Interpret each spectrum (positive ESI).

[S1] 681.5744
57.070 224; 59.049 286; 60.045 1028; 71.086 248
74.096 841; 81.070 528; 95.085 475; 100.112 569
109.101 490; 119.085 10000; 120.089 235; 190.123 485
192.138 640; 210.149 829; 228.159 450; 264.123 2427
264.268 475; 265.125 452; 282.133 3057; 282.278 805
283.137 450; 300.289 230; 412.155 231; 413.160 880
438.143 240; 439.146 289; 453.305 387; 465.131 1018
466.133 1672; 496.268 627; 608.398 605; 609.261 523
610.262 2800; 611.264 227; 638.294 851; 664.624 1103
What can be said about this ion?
Small ions: 119.085 C9H11+, 100.112 C6H14N+, 81.070 C6H9+, 74.096 C4H12N+, 60.045 C2H6NO+. No confident formula. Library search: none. It comes off at 626 s.

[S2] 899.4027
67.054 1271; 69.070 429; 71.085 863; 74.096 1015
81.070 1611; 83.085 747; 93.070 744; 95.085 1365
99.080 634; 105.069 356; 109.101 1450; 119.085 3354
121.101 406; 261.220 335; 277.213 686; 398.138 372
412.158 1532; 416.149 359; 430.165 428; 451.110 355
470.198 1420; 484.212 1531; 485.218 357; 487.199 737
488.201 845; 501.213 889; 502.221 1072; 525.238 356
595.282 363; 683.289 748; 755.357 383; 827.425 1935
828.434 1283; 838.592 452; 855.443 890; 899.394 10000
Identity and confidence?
Small ions: 121.101 C9H13+, 119.085 C9H11+, 109.101 C8H13+, 99.080 C6H11O+, 95.085 C7H11+, 93.070 C7H9+, 83.085 C6H11+, 81.070 C6H9+, 74.096 C4H12N+, 71.085 C5H11+, 69.070 C5H9+, 67.054 C5H7+. No confident formula. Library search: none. It comes off at 614 s.

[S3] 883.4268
67.054 1515 <C5H7+>; 69.070 734 <C5H9+>; 71.086 4214 <C5H11+>; 79.054 279 <C6H7+>
81.033 294 <C5H5O+>; 81.070 1671 <C6H9+>; 83.085 909 <C6H11+>; 87.044 1099 <C4H7O2+>
93.070 939 <C7H9+>; 95.085 1887 <C7H11+>; 97.028 479 <C5H5O2+>; 97.101 503 <C7H13+>
99.080 3845 <C6H11O+>; 107.086 639 <C8H11+>; 109.028 2861 <C6H5O2+>; 109.101 1107 <C8H13+>
119.085 500 <C9H11+>; 121.101 955 <C9H13+>; 123.117 529 <C9H15+>; 127.039 1776 <C6H7O3+>
133.101 305 <C10H13+>; 135.117 666 <C10H15+>; 149.132 520 <C11H17+>; 169.049 534 <C8H9O4+>
187.036 614 <C9H8NaO3+>; 199.133 1885 <C11H19O3+>; 215.127 944 <C11H19O4+>; 227.200 5322 <C14H27O2+>
228.204 735; 261.222 310 <C18H29O+>; 453.333 306 <C28H46NaO3+>; 483.223 278 <C24H35O10+>
600.506 534; 767.342 677 <C36H56NaO16+>; 823.407 1121 <C40H64NaO16+ loss of C2H4O2>; 883.426 10000 <precursor>
Annotation?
Likely formula C42H68O18 ([M+Na]+, ion C42H68NaO18+). Another ion of the same compound would help confirm this. It comes off at 605 s.

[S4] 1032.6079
81.033 718 <C5H5O+>; 97.028 633 <C5H5O2+>; 99.080 4385 <C6H11O+>; 109.028 10000 <C6H5O2+>
110.032 321; 127.039 3667 <C6H7O3+>; 139.039 668 <C7H7O3+>; 169.049 3528 <C8H9O4+>
225.112 395; 267.122 654 <C14H19O5+>; 499.289 417 <C26H43O9+>
What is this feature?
Best ion formula, uncertain: C52H90NO19+. It comes off at 611 s.

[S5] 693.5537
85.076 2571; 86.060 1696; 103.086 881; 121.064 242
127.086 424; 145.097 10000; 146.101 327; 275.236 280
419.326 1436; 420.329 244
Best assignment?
Small ions: 145.097 C6H13N2O2+, 103.086 C4H11N2O+, 86.060 C4H8NO+, 85.076 C4H9N2+. Tentative formulas, best first: C44H73N2O4+ (92% of fragment height). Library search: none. It comes off at 602 s.

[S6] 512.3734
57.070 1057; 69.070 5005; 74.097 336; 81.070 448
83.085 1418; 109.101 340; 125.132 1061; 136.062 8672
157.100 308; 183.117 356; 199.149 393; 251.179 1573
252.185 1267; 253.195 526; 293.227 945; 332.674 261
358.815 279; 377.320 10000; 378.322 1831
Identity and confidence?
Small ions: 136.062 C5H6N5+, 125.132 C9H17+, 83.085 C6H11+, 69.070 C5H9+, 57.070 C4H9+. Commonly read as 136.062 (protonated adenine), though other structures fit. No confident formula. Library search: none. It comes off at 626 s.

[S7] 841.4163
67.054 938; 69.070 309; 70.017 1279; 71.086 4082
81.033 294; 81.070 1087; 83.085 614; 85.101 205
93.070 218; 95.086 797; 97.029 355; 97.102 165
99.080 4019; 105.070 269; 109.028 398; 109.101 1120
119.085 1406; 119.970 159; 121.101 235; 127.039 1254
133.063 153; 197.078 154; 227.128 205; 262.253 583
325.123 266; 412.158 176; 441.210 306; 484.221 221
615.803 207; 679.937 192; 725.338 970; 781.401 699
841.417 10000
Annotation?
Small ions: 127.039 C6H7O3+, 121.101 C9H13+, 119.085 C9H11+, 109.101 C8H13+, 109.028 C6H5O2+, 105.070 C8H9+, 99.080 C6H11O+, 97.029 C5H5O2+, 95.086 C7H11+, 93.070 C7H9+, 85.101 C6H13+, 83.085 C6H11+, 81.070 C6H9+, 81.033 C5H5O+, 71.086 C5H11+, 69.070 C5H9+, 67.054 C5H7+. No confident formula. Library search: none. It comes off at 622 s.

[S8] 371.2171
55.055 2423 <C4H7+>; 57.070 1171 <C4H9+>; 69.070 1991 <C5H9+>; 71.086 520 <C5H11+>
90.055 1268 <C3H8NO2+>; 95.086 1361 <C7H11+>; 97.101 10000 <C7H13+>; 98.104 399
101.060 1835 <C5H9O2+>; 111.044 1613 <C6H7O2+>; 113.071 1237 <C5H9N2O+>; 113.096 1544 <C7H13O+>
115.086 2385 <C5H11N2O+>; 123.080 2311 <C8H11O+>; 125.096 512 <C8H13O+>; 129.054 3506 <C6H9O3+>
139.112 387; 140.070 1328 <C7H10NO2+>; 141.065 2974 <C6H9N2O2+>; 141.091 2491 <C8H13O2+>
142.087 2405 <C7H12NO2+>; 147.065 4482 <C6H11O4+>; 161.092 1683 <C6H13N2O3+>; 165.127 2296 <C11H17O+>
167.143 1022 <C11H19O+>; 186.076 545 <C8H12NO4+>; 200.092 582 <C9H14NO4+>; 238.144 499 <C13H20NO3+>
257.113 386; 264.160 1438 <C15H22NO3+>; 266.174 1001 <C15H24NO3+>; 282.170 2510 <C15H24NO4+ loss of C3H7NO2>
300.180 1173 <C15H26NO5+ loss of C3H5NO>; 307.202 919 <C17H27N2O3+ loss of CH2O2 + H2O>; 335.196 2336 <C18H27N2O4+ loss of 2 H2O>; 371.216 2350 <precursor>
What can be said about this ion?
Best ion formula, uncertain: C18H31N2O6+. Another ion of the same compound would help confirm this. It comes off at 641 s.

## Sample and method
Organism: Alternaria
Instrument: Q Exactive
Time: 3 weeks
Method: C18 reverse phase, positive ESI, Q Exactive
Extract: ethyl acetate
Material: fungal culture extract
Title: Chemical and Genetic Fungal Diversity
